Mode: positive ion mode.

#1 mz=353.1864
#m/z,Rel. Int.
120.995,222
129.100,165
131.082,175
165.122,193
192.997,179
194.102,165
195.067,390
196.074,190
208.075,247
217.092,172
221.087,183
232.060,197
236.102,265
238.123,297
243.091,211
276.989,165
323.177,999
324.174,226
Ion formula probably C21H25N2O3+. Retention 3.3 min.

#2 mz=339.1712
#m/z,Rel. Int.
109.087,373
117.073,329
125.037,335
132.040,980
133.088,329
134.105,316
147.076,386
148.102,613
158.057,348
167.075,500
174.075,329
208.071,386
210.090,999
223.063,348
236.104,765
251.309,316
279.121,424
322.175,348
Ion formula probably C20H23N2O3+. Much of the strong signal is not assigned to this ion. Retention 3.3 min.

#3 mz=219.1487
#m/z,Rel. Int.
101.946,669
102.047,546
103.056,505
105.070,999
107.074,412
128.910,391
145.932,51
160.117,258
Ion formula probably C13H19N2O+. Retention 3.5 min.
Structure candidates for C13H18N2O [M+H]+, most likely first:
- 0.10 N-(4-phenylpiperidin-4-yl)acetamide, CC(=O)NC1(c2ccccc2)CCNCC1
- 0.90 something else

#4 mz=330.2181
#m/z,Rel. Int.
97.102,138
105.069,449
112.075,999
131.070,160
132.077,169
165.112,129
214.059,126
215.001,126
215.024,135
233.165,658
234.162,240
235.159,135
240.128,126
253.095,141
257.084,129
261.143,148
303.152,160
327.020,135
Tentative formulas, best first: C19H28N3O2+ (55% of fragment height). Fragments with one fitting formula: 97.102 C7H13+. Retention 3.7 min.

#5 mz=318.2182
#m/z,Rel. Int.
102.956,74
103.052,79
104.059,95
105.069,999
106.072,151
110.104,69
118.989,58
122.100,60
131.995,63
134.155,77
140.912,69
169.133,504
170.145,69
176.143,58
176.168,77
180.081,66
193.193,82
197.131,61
Tentative formulas, best first: C18H28N3O2+ (57% of fragment height). Retention 3.8 min.

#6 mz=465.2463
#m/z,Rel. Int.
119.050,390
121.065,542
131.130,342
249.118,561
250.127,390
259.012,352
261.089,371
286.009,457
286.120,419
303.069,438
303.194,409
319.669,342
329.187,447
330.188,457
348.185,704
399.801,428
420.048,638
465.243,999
Ion C24H34N4NaO4+, likely [M+Na]+ of C24H34N4O4; structure open. Another ion of the same compound would help confirm this. Retention 3.9 min.

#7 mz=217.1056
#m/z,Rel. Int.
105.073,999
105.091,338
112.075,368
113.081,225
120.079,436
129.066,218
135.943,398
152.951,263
Fragments with one fitting formula: 113.081 C4H9N4+, 105.091 C5H13O2+. Retention 3.9 min.

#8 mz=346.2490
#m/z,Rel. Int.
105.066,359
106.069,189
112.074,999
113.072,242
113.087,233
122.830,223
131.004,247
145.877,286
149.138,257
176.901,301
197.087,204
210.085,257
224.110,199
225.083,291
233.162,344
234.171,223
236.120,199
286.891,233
Ion formula probably C20H32N3O2+. This scan alone may not settle the call. Much of the strong signal is not assigned to this ion. Retention 4.0 min.

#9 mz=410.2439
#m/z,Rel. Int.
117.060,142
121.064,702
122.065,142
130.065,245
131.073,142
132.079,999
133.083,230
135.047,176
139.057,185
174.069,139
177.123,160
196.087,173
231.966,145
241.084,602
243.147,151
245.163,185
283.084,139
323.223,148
Tentatively CCC(C)C(NC(=O)C1Cc2ccccc2CN1)C(=O)NCc1ccc(OC)cc1 or a related isomer (C24H31N3O3, [M+H]+). Retention 4.1 min.

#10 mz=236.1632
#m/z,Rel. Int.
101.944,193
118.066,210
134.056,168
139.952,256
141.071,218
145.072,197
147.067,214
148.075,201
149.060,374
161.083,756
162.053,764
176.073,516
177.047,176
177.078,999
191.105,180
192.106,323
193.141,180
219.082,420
Ion formula probably C14H22NO2+. Much of the strong signal is not assigned to this ion. Retention 4.4 min.

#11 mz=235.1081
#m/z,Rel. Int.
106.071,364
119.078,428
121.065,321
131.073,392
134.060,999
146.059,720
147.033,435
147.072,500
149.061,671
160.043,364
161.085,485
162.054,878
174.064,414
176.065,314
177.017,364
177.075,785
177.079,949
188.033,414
Ion formula probably C12H15N2O3+. Much of the strong signal is not assigned to this ion. Retention 4.4 min.

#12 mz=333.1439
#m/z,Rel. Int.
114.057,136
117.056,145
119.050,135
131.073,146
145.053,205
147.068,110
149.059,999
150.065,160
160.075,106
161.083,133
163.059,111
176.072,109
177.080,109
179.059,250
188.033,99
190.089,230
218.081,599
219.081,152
Tentative formulas, best first: C17H21N2O5+ (97% of fragment height); C9H25N4O7S+ (100% of fragment height). The first would be C17H20N2O5 as [M+H]+. Fragments with one fitting formula: 114.057 C5H8NO2+. Retention 4.6 min.

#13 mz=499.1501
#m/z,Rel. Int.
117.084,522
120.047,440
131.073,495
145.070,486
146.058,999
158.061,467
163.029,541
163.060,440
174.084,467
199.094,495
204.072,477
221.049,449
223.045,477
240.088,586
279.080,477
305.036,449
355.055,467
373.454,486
[M+H]+ of C28H22N2O7; best candidate, uncertain: EiM07-29406, O=C(COc1ccc2c(-c3ccccc3)cc(=O)oc2c1)NC(Cc1c[nH]c2ccc(O)cc12)C(=O)O. Retention 4.8 min.
Structure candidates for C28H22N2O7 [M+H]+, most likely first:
- 0.54 EiM07-29406, O=C(COc1ccc2c(-c3ccccc3)cc(=O)oc2c1)NC(Cc1c[nH]c2ccc(O)cc12)C(=O)O
- 0.46 something else

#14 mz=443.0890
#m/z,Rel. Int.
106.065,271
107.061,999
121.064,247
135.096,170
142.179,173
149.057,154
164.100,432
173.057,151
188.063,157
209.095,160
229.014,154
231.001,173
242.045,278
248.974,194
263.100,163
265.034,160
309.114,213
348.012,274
Tentatively CC1(C)CC(=O)c2c(O)cc(OCC(=O)Nc3ccc(S(N)(=O)=O)cc3)cc2O1 or a related isomer (C19H20N2O7S, [M+Na]+). Another ion of the same compound would help confirm this. Retention 4.8 min.

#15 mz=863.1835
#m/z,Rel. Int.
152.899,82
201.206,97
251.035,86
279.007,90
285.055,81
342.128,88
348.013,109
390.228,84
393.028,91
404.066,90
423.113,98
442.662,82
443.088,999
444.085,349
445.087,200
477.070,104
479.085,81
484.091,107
Tentatively CC1(C)CC(=O)c2c(O)cc(OCC(=O)Nc3ccc(S(N)(=O)=O)cc3)cc2O1 or a related isomer (C19H20N2O7S, [2M+Na]+). Class: Benzopyrans. Another ion of the same compound would help confirm this. Retention 4.8 min.

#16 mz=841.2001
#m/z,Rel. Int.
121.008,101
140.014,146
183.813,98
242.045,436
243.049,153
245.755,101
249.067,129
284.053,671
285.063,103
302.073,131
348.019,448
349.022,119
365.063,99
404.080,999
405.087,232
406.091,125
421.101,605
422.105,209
Ion C38H41N4O14S2+, likely [2M+H]+ of C19H20N2O7S; structure open. Another ion of the same compound would help confirm this. Retention 4.8 min.

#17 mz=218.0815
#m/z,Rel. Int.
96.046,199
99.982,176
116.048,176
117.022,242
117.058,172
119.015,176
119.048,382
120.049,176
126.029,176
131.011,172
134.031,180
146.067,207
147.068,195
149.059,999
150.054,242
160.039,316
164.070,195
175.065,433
Ion formula probably C12H12NO3+. Possibly formed in the source. Retention 5.0 min.

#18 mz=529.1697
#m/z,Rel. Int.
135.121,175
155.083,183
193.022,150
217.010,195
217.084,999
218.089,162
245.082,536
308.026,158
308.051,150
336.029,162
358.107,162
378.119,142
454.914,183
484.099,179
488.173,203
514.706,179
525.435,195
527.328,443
Likely CCC(NC(=O)Cc1c(C)c2ccc(OC)c(C)c2oc1=O)C(=O)NC(Cc1ccc(Cl)cc1)C(=O)O or a close isomer (C27H29ClN2O7, [M+H]+). Retention 5.2 min.
Structure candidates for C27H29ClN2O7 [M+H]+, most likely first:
- 0.83 CCC(NC(=O)Cc1c(C)c2ccc(OC)c(C)c2oc1=O)C(=O)NC(Cc1ccc(Cl)cc1)C(=O)O
- 0.17 something else

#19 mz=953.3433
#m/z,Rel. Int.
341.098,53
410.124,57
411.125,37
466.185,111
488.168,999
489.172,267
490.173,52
Tentatively Cc1cc(=O)oc2c3c(cc(OCC(=O)NC(Cc4ccccc4)C(=O)O)c12)OC(C)(C)CC3 or a related isomer (C26H27NO7, [2M+Na]+). Another ion of the same compound would help confirm this. Retention 5.2 min.

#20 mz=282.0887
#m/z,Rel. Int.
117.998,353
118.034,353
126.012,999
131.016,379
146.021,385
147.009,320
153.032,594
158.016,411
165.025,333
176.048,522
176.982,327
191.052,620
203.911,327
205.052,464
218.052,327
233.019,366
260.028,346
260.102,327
The ion is C18H13NNaO+. Another ion of the same compound would help confirm this. Much of the strong signal is not assigned to this ion. Retention 5.2 min.

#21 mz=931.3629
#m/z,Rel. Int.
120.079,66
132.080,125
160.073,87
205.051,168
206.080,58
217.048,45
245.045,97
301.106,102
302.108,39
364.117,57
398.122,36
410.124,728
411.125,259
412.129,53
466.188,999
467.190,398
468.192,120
Tentatively Cc1cc(=O)oc2c3c(cc(OCC(=O)NC(Cc4ccccc4)C(=O)O)c12)OC(C)(C)CC3 or a related isomer (C26H27NO7, [2M+H]+). Another ion of the same compound would help confirm this. Retention 5.3 min.

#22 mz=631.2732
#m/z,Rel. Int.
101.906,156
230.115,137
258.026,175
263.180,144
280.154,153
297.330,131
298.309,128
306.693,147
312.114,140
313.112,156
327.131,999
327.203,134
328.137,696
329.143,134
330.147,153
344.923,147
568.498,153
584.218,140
Ion C32H40N4NaO8+, likely [2M+Na]+ of C16H20N2O4; structure open. Class: Indoles and derivatives. Another ion of the same compound would help confirm this. Retention 5.3 min.

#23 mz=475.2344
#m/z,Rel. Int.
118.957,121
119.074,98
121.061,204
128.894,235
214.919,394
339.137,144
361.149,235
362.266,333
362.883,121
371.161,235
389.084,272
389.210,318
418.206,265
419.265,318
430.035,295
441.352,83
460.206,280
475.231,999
Ion formula probably C25H32N4NaO4+. Another ion of the same compound would help confirm this. Retention 5.4 min.

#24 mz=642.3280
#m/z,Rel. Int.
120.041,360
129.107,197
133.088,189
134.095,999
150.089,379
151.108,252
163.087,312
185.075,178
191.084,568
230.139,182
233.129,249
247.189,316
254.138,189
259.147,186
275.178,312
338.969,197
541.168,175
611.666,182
Likely Cycloaspeptide A, CC(C)CC1N=C(O)C(Cc2ccccc2)N(C)C(=O)C(C)N=C(O)c2ccccc2N=C(O)C(Cc2ccc(O)cc2)N(C)C1=O or a close isomer (C36H43N5O6, [M+H]+). Retention 5.4 min.
Structure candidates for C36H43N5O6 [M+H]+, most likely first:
- 0.80 Cycloaspeptide A, CC(C)CC1N=C(O)C(Cc2ccccc2)N(C)C(=O)C(C)N=C(O)c2ccccc2N=C(O)C(Cc2ccc(O)cc2)N(C)C1=O
- 0.20 something else

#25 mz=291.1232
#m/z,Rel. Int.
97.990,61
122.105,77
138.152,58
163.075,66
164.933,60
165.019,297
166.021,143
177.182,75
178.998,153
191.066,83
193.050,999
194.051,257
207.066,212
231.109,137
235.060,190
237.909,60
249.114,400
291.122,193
Ion formula probably C16H19O5+. Retention 5.6 min.
Structure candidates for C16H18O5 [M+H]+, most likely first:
- 0.13 CC(=O)Oc1cc(O)c2c(c1CC=C(C)C)OCCC2=O
- 0.87 something else

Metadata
MS platform: maXis
Run type: standard
Method: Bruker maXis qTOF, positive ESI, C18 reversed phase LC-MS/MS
Material: natural product library compound MLS001162662
Study: NIH Natural Products Library
